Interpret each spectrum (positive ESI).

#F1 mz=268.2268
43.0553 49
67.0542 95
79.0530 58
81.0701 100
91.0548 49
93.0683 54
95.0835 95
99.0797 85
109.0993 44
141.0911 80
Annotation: Ion formula C16H30NO2+; adduct and structure open. A better scan would help confirm this. Eluted at 6.1 min.

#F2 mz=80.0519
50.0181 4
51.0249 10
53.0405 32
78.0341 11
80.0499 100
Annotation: Ion formula C5H6N+; adduct and structure open. Eluted at 6.2 min.

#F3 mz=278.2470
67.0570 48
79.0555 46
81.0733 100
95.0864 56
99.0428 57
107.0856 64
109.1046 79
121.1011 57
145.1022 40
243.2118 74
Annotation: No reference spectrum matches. No formula scored well. Fragments with one fitting formula: 121.1011 C9H13+, 107.0856 C8H11+, 95.0864 C7H11+, 79.0555 C6H7+. Eluted at 6.2 min.

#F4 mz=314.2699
67.0552 37 C5H7+
79.0543 31 C6H7+
81.0704 61 C6H9+
93.0702 37 C7H9+
95.0866 77 C7H11+
97.0639 23 C6H9O+
107.0868 38 C8H11+
109.1014 25 C8H13+
135.1180 51 C10H15+
279.2298 100
Annotation: Ion formula C18H36NO3+; adduct and structure open. (p = 1.00). Eluted at 6.1 min.

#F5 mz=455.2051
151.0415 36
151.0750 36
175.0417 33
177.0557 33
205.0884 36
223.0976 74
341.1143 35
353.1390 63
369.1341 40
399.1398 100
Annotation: Ion formula C26H31O7+; adduct and structure open. A better scan would help confirm this. Eluted at 6.3 min.

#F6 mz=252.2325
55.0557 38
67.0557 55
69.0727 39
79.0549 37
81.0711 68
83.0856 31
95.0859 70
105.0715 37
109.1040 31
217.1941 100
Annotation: Ion formula C16H30NO+; adduct and structure open. A better scan would help confirm this. Eluted at 6.3 min.

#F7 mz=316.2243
57.0725 34
69.0716 38
81.0714 53 C6H9+
83.0867 36 C6H11+
95.0862 61 C7H11+
109.1016 38 C8H13+
123.1153 39
281.2439 64
298.2645 39
316.2255 100 precursor
Annotation: Ion formula C18H31NNaO2+; adduct and structure open. Another ion of the same compound would help confirm this. (p = 0.96). Eluted at 6.2 min.

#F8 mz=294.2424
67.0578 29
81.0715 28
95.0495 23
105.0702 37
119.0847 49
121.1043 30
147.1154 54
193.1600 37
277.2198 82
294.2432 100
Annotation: Ion formula C18H32NO2+; adduct and structure open. Eluted at 6.2 min.

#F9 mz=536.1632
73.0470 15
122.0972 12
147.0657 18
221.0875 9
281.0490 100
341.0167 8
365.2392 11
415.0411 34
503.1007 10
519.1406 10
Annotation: Likely siloxane background ion. (p = 0.95). Eluted at 6.1 min.

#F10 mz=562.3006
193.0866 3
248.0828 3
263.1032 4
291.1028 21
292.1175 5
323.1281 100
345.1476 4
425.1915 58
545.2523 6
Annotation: Tentative composition C30H44NO9+. Some main peaks are unassigned, so the spectrum may be mixed. Eluted at 6.2 min.

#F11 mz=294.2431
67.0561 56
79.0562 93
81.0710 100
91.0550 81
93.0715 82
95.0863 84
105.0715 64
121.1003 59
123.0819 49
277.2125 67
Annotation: Ion formula C18H32NO2+; adduct and structure open. Eluted at 6.2 min.

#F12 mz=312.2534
57.0732 31
71.0866 30 C5H11+
81.0710 29 C6H9+
91.0556 30 C7H7+
95.0851 36 C7H11+
179.1453 28
193.1593 43 C13H21O+
249.2197 37
277.2159 100 C18H29O2+ (H2O + NH3 lost)
295.2237 42
Annotation: Tentatively 8-(5-hexylfuran-2-yl)octanoic acid, CCCCCCc1ccc(CCCCCCCC(=O)O)o1 or a related isomer (C18H30O3, [M+NH4]+). (p = 0.50). Eluted at 6.2 min.
Structure candidates for C18H30O3 [M+NH4]+, most likely first: 7-(5-heptylfuran-2-yl)heptanoic acid, CCCCCCCc1ccc(CCCCCCC(=O)O)o1 (0.30) | 8-(5-hexylfuran-2-yl)octanoic acid, CCCCCCc1ccc(CCCCCCCC(=O)O)o1 (0.08) | something else (0.62)

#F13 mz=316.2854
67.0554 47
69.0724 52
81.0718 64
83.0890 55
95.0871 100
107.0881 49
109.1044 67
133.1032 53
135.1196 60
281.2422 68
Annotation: Tentative composition C18H38NO3+. Some main peaks are unassigned, so the spectrum may be mixed. Eluted at 6.1 min.

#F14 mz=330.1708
91.0545 34 C7H7+
98.9860 15
105.0702 93 C8H9+
107.0497 84 C7H7O+
121.0651 37 C8H9O+
133.0647 100 C9H9O+
145.0658 20 C10H9O+
147.0831 13
163.0764 78 C10H11O2+
189.0948 23
Annotation: Tentatively c1cc(OCC2CO2)ccc1Cc1ccc(OCC2CO2)cc1 or a related isomer (C19H20O4, [M+NH4]+). Class: Benzene and substituted derivatives. (p = 0.56). Eluted at 6.2 min.
Structure candidates for C19H20O4 [M+NH4]+, most likely first: c1cc(OCC2CO2)ccc1Cc1ccc(OCC2CO2)cc1 (0.30) | c1ccc(OCC2CO2)c(Cc2ccccc2OCC2CO2)c1 (0.12) | c1ccc(OCC2CO2)c(Cc2ccc(OCC3CO3)cc2)c1 (0.07) | something else (0.51)

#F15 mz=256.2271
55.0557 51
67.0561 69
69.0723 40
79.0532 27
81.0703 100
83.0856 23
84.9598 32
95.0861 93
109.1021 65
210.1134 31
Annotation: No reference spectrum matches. No formula scored well. Fragments with one fitting formula: 109.1021 C8H13+, 95.0861 C7H11+, 83.0856 C6H11+, 81.0703 C6H9+. Eluted at 6.1 min.

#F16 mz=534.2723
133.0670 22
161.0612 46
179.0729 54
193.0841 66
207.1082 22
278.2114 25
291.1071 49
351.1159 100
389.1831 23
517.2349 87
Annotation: Tentative composition C28H40NO9+. A better scan would help confirm this. Eluted at 6.1 min.

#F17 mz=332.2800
43.0211 11
67.0558 5
81.0728 4
87.0444 100 C4H7O2+
98.9839 6
133.0597 4
134.0701 4
284.2608 4
Annotation: Tentative composition C18H38NO4+. (p = 0.57). Eluted at 6.1 min.

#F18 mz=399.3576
74.0622 5
88.0762 10 C4H10NO+
155.1031 6
198.2203 4
213.1583 6
228.2319 100 C14H30NO+
257.0990 4
335.1901 4
399.3556 20 precursor
Annotation: Ion formula C23H47N2O3+; adduct and structure open. A better scan would help confirm this. (p = 0.91). Eluted at 6.2 min.

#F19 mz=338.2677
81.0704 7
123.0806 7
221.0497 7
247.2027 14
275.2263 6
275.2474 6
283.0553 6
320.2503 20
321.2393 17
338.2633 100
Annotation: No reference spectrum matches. No formula scored well. Precursor loses C3H9NO2 to 247.2027. Fragments with one fitting formula: 81.0704 C6H9+. Eluted at 6.1 min.

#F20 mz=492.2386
105.0712 16 C8H9+
107.0490 41 C7H7O+
133.0646 24 C9H9O+
145.0648 27 C10H9O+
159.0818 18 C11H11O+
163.0751 100 C10H11O2+
189.0910 15 C12H13O2+
325.1465 18
457.1992 15 C29H29O5+ (H2O + NH3 lost)
492.2414 96 precursor
Annotation: C29H34NO6+; most likely C29H30O6 as [M+NH4]+. No structure assigned. (p = 0.94). Eluted at 6.2 min.
Structure candidates for C29H30O6 [M+NH4]+, most likely first: c1ccc(OCC2CO2)c(Cc2cccc(Cc3ccccc3OCC3CO3)c2OCC2CO2)c1 (0.09) | CC(c1ccc(OCC2CO2)cc1)(c1ccc(OCC2CO2)cc1)c1ccc(OCC2CO2)cc1 (0.06) | c1cc(OCC2CO2)ccc1Cc1ccc(Cc2ccc(OCC3CO3)cc2)c(OCC2CO2)c1 (0.04) | something else (0.81)

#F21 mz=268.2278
67.0554 78 C5H7+
77.0396 32 C6H5+
79.0567 41
81.0698 77 C6H9+
91.0554 25 C7H7+
93.0710 53 C7H9+
95.0855 100 C7H11+
107.0838 31
109.1025 33 C8H13+
135.1155 26
Annotation: Tentative composition C16H30NO2+. (p = 0.80). Eluted at 6.1 min.

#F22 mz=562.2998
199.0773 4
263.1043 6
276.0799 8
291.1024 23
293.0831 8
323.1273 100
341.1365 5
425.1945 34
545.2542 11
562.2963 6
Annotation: Tentative composition C30H44NO9+. Some main peaks are unassigned, so the spectrum may be mixed. Eluted at 6.3 min.

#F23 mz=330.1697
91.0551 25 C7H7+
105.0703 93 C8H9+
107.0485 52 C7H7O+
115.0530 20
121.0648 42 C8H9O+
133.0659 100 C9H9O+
145.0630 28
163.0762 82 C10H11O2+
177.0925 16 C11H13O2+
189.0904 29 C12H13O2+
Annotation: Tentatively c1cc(OCC2CO2)ccc1Cc1ccc(OCC2CO2)cc1 or a related isomer (C19H20O4, [M+NH4]+). Class: Benzene and substituted derivatives. (p = 0.56). Eluted at 6.1 min.
Structure candidates for C19H20O4 [M+NH4]+, most likely first: c1cc(OCC2CO2)ccc1Cc1ccc(OCC2CO2)cc1 (0.30) | c1ccc(OCC2CO2)c(Cc2ccccc2OCC2CO2)c1 (0.12) | c1ccc(OCC2CO2)c(Cc2ccc(OCC3CO3)cc2)c1 (0.07) | something else (0.51)

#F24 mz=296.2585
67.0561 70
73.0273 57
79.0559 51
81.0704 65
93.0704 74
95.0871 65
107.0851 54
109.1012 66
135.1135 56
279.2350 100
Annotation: Ion formula C18H34NO2+; adduct and structure open. A better scan would help confirm this. Eluted at 6.2 min.

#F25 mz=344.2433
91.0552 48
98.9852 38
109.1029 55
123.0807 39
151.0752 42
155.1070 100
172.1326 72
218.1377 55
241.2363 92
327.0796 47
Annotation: Tentative composition C18H34NO5+. Eluted at 6.3 min.

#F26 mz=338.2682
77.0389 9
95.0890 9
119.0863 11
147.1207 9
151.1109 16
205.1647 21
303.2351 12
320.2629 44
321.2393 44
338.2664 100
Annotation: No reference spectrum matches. No formula scored well. Fragments with one fitting formula: 119.0863 C9H11+, 77.0389 C6H5+. Eluted at 6.3 min.

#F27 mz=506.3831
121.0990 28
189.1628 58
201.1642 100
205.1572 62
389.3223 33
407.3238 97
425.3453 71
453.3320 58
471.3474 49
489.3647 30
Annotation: C30H52NO5+; most likely C30H48O5 as [M+NH4]+. No structure assigned. Eluted at 6.3 min.

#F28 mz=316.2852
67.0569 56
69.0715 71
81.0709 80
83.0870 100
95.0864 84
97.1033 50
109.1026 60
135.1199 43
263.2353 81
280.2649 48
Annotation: Ion formula C18H38NO3+; adduct and structure open. A better scan would help confirm this. Eluted at 6.1 min.

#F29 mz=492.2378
107.0491 36 C7H7O+
133.0649 12 C9H9O+
145.0661 30 C10H9O+
163.0744 45
189.0918 11 C12H13O2+
207.1030 12 C12H15O3+
221.0991 12
265.1151 11
325.1469 30 C23H19NO+•
492.2351 100 precursor
Annotation: Ion formula C29H34NO6+; adduct and structure open. (p = 0.99). Eluted at 6.1 min.

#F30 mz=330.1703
91.0555 30 C7H7+
105.0711 100 C8H9+
107.0493 70 C7H7O+
115.0547 20 C9H7+
121.0654 48 C8H9O+
131.0500 20 C9H7O+
133.0658 91 C9H9O+
159.0811 39 C11H11O+
163.0750 93 C10H11O2+
189.0910 44 C12H13O2+
Annotation: Tentatively c1cc(OCC2CO2)ccc1Cc1ccc(OCC2CO2)cc1 or a related isomer (C19H20O4, [M+NH4]+). Class: Benzene and substituted derivatives. (p = 0.55). Eluted at 6.2 min.
Structure candidates for C19H20O4 [M+NH4]+, most likely first: c1cc(OCC2CO2)ccc1Cc1ccc(OCC2CO2)cc1 (0.30) | c1ccc(OCC2CO2)c(Cc2ccccc2OCC2CO2)c1 (0.12) | c1ccc(OCC2CO2)c(Cc2ccc(OCC3CO3)cc2)c1 (0.07) | something else (0.51)

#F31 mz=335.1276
80.0510 10
85.1010 5 C6H13+
98.9783 9
107.0867 9 C8H11+
110.9842 6
119.0857 28 C9H11+
135.0835 20
229.0277 13
278.0924 5
335.1264 100 precursor
Annotation: C19H20NaO4+; most likely C19H20O4 as [M+Na]+. No structure assigned. Another ion of the same compound would help confirm this. (p = 0.80). Eluted at 6.1 min.

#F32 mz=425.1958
231.0808 16 C17H11O+
248.0858 12
259.0738 9
263.1064 16 C18H15O2+
276.0758 14
277.0870 11 C18H13O3+
291.1025 48 C19H15O3+
293.0814 11 C18H13O4+
308.1000 8
323.1283 100 C20H19O4+
Annotation: C25H29O6+; most likely C25H28O6 as [M+H]+. No structure assigned. (p = 0.71). Eluted at 6.3 min.

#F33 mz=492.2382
105.0705 36 C8H9+
107.0502 29 C7H7O+
121.0648 21 C8H9O+
133.0653 57 C9H9O+
145.0651 20 C10H9O+
147.0817 14 C10H11O+
163.0759 49 C10H11O2+
189.0915 17 C12H13O2+
325.1406 13
492.2365 100 precursor
Annotation: C29H34NO6+; most likely C29H30O6 as [M+NH4]+. No structure assigned. (p = 0.95). Eluted at 6.3 min.
Structure candidates for C29H30O6 [M+NH4]+, most likely first: c1ccc(OCC2CO2)c(Cc2cccc(Cc3ccccc3OCC3CO3)c2OCC2CO2)c1 (0.09) | CC(c1ccc(OCC2CO2)cc1)(c1ccc(OCC2CO2)cc1)c1ccc(OCC2CO2)cc1 (0.06) | c1cc(OCC2CO2)ccc1Cc1ccc(Cc2ccc(OCC3CO3)cc2)c(OCC2CO2)c1 (0.04) | something else (0.81)

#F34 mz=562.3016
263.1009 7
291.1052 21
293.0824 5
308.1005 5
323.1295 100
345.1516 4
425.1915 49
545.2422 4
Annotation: Tentative composition C30H44NO9+. Some main peaks are unassigned, so the spectrum may be mixed. Eluted at 6.2 min.

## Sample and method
Source given for the study: unidentified soil organisms
MS platform: TripleTOF 5600
Sample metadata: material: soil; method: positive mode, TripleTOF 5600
Project: Nitrogen deposition soil samples
Tags: untargeted soil metabolomics
